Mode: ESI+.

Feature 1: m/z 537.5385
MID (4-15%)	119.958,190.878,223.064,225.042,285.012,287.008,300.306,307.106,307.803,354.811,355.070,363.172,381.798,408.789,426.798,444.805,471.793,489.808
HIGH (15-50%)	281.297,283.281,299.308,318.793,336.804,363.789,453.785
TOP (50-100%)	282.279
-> [M+H]+ of C34H68N2O2; probably N-[2-(hexadecanoylamino)ethyl]hexadecanamide, CCCCCCCCCCCCCCCC(=O)NCCNC(=O)CCCCCCCCCCCCCCC or a near isomer. Some main peaks are unassigned, so the spectrum may be mixed. tR 660 s.

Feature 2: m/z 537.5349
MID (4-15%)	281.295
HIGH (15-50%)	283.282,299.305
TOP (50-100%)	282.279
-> [M+H]+ of C34H68N2O2; a weak lead is N-[2-(hexadecanoylamino)ethyl]hexadecanamide, CCCCCCCCCCCCCCCC(=O)NCCNC(=O)CCCCCCCCCCCCCCC or something close to it. Class: Fatty Acyls. tR 684 s.
Fragment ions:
- 299.305 = C18H39N2O+
- 282.279 = C18H36NO+
- 281.295 = C18H37N2+
Structure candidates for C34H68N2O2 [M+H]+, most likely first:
- N-[2-(hexadecanoylamino)ethyl]hexadecanamide, CCCCCCCCCCCCCCCC(=O)NCCNC(=O)CCCCCCCCCCCCCCC (0.68)
- something else (0.32)

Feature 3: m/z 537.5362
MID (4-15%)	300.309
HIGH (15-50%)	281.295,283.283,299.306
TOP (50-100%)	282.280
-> [M+H]+ of C34H68N2O2; a weak lead is N-[2-(hexadecanoylamino)ethyl]hexadecanamide, CCCCCCCCCCCCCCCC(=O)NCCNC(=O)CCCCCCCCCCCCCCC or something close to it. Class: Fatty Acyls. tR 685 s.
Fragment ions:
- 299.306 = C18H39N2O+
- 282.280 = C18H36NO+
- 281.295 = C18H37N2+
Structure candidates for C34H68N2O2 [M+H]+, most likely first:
- N-[2-(hexadecanoylamino)ethyl]hexadecanamide, CCCCCCCCCCCCCCCC(=O)NCCNC(=O)CCCCCCCCCCCCCCC (0.68)
- something else (0.32)

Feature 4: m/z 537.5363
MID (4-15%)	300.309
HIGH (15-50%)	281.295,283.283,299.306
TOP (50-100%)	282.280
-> [M+H]+ of C34H68N2O2; a weak lead is N-[2-(hexadecanoylamino)ethyl]hexadecanamide, CCCCCCCCCCCCCCCC(=O)NCCNC(=O)CCCCCCCCCCCCCCC or something close to it. Class: Fatty Acyls. tR 689 s.
Fragment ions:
- 299.306 = C18H39N2O+
- 282.280 = C18H36NO+
- 281.295 = C18H37N2+
Structure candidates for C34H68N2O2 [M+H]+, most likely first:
- N-[2-(hexadecanoylamino)ethyl]hexadecanamide, CCCCCCCCCCCCCCCC(=O)NCCNC(=O)CCCCCCCCCCCCCCC (0.68)
- something else (0.32)

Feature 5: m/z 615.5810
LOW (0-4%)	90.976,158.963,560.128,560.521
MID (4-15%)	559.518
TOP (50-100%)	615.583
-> Likely inorganic or metal-containing ion. tR 705 s.

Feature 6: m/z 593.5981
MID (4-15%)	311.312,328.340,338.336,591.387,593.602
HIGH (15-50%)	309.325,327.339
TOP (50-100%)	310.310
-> Ion formula probably C38H77N2O2+. The call may need more than this one scan. tR 707 s.
Fragment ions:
- 593.602 = C38H77N2O2+ precursor
- 310.310 = C20H40NO+
- 309.325 = C20H41N2+
Structure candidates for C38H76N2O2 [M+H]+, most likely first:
- CCCCCCCCCCCCCCCCCC(=O)NCCNC(=O)CCCCCCCCCCCCCCCCC (0.36)
- something else (0.64)

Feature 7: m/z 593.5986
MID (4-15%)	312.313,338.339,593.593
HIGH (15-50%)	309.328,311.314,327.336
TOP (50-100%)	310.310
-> Ion formula probably C38H77N2O2+. The call may need more than this one scan. tR 708 s.
Fragment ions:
- 593.593 = C38H77N2O2+ precursor
- 327.336 = C20H43N2O+
- 310.310 = C20H40NO+
Structure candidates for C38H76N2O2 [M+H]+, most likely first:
- CCCCCCCCCCCCCCCCCC(=O)NCCNC(=O)CCCCCCCCCCCCCCCCC (0.52)
- N-(2-aminoethyl)-N-octadecanoyloctadecanamide, CCCCCCCCCCCCCCCCCC(=O)N(CCN)C(=O)CCCCCCCCCCCCCCCCC (0.03)
- something else (0.45)

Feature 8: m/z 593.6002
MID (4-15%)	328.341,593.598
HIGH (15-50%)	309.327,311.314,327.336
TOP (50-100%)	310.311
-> Ion formula probably C38H77N2O2+. The call may need more than this one scan. tR 715 s.

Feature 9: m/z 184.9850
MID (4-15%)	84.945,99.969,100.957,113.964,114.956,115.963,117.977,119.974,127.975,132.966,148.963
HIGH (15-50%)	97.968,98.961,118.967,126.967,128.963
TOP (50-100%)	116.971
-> Likely inorganic or metal-containing ion. tR 733 s.

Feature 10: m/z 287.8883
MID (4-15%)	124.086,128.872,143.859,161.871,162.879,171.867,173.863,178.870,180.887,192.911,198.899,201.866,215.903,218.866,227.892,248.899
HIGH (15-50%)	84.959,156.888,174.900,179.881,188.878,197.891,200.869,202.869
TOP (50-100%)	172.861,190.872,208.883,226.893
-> Likely inorganic or metal-containing ion. tR 737 s.

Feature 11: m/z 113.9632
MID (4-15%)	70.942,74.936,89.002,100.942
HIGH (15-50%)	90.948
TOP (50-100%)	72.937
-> Likely inorganic or metal-containing ion. tR 738 s.

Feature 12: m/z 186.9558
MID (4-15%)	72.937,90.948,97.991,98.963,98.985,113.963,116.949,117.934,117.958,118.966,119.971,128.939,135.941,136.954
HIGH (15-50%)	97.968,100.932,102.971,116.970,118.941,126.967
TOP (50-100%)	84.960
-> Likely inorganic or metal-containing ion. tR 744 s.

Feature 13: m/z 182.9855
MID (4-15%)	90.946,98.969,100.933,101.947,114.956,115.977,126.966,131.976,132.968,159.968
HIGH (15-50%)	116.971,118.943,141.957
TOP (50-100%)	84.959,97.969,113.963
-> Likely inorganic or metal-containing ion. tR 748 s.

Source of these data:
Species: Acinonyx jubatus
MS platform: maXis
Study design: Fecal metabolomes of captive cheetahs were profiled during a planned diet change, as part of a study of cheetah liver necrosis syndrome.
Material: feces
Treatment: diet transition phase 1
Method: C18 UHPLC, maXis Q-TOF, positive mode
Extract: 50% methanol
Dataset: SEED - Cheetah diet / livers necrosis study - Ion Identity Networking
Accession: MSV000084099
